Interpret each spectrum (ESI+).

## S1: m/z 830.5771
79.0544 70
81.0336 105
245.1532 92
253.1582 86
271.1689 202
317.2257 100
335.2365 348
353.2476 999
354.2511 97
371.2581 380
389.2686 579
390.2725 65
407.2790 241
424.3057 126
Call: C48H80NO10+; most likely C24H38O5 as [2M+NH4]+. No structure assigned. Class: Steroids and steroid derivatives. This ion alone may not settle the call. RT = 4.6 min

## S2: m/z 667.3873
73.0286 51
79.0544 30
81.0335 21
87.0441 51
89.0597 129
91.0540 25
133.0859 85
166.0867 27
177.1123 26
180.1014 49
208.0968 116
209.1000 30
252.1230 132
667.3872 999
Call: The ion is C30H60NaO14+. Class: Fatty Acyls. This ion alone may not settle the call. RT = 4.6 min

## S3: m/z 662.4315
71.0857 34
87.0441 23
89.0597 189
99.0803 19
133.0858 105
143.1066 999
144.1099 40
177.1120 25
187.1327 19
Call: Likely CCCCCC(=O)OCCOCCOCCOCCOCCOCCOCCOCCOCCOCCOCCOCCO (C30H60O14, [M+NH4]+). Class: Fatty Acyls. RT = 4.6 min.
Ranked candidates for C30H60O14 [M+NH4]+: 74% CCCCCC(=O)OCCOCCOCCOCCOCCOCCOCCOCCOCCOCCOCCOCCO; 26% other

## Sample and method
Organism or sample type: Homo sapiens
Instrument: Q Exactive
Study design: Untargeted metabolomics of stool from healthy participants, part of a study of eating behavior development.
Run details: extract: ethanol-water (9:1); method: C18 RP-UHPLC, Q Exactive, positive mode; material: stool; clinical group: healthy
Data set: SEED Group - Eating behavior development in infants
Tags: Metabolomics
MassIVE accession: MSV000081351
